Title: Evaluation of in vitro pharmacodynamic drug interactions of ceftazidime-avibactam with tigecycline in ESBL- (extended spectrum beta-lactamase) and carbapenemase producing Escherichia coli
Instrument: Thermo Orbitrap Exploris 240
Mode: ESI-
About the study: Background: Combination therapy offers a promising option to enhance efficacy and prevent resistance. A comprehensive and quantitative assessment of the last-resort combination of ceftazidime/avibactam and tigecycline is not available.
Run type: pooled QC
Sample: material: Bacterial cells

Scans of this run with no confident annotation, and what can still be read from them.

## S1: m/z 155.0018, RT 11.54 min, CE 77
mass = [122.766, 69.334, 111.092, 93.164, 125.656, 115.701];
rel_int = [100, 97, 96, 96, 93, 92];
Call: Ion formula probably C3H7O5S-. A better scan would help confirm this. Much of the strong signal is not assigned to this ion.

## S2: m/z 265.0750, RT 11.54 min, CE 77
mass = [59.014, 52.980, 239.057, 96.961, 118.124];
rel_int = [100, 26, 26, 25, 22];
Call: Ion formula probably C10H17O6S-.
Fragment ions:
m/z 59.014 C2H3O2-
m/z 96.961 HO4S-

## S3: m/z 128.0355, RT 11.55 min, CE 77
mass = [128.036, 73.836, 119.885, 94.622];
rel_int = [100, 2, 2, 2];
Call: Ion formula C5H6NO3-; adduct and structure open. A better scan would help confirm this.

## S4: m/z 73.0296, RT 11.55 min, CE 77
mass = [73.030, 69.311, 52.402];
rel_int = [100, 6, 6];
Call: Ion formula C3H5O2-; adduct and structure open. A better scan would help confirm this.

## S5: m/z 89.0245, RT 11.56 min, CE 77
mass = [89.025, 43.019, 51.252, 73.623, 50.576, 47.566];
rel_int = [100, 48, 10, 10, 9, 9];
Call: Ion formula C3H5O3-; adduct and structure open. A better scan would help confirm this.
Fragment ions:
m/z 43.019 C2H3O- (CH2O2 lost)
m/z 89.025 C3H5O3- precursor

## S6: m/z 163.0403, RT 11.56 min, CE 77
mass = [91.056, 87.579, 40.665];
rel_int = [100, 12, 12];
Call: C9H7O3-; most likely C9H8O3 as [M-H]-. No structure assigned. A better scan would help confirm this.
Ranked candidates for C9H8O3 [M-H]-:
Phenylpyruvic acid, O=C(O)C(=O)Cc1ccccc1 (0.31)
4-oxatricyclo[5.2.1.02,6]dec-1-ene-3,5-dione, O=C1OC(=O)C2C1=C1CCC2C1 (0.06)
none of these (0.63)
Fragment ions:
m/z 91.056 C7H7- (C2O3 lost)

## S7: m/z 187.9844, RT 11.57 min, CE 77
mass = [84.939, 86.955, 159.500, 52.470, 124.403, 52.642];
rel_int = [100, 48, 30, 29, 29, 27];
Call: Likely inorganic or metal-containing ion. A better scan would help confirm this.

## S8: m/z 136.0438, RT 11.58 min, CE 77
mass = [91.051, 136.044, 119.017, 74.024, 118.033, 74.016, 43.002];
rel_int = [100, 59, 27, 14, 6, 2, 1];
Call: Ion formula probably C4H10NO2S-. Much of the strong signal is not assigned to this ion.
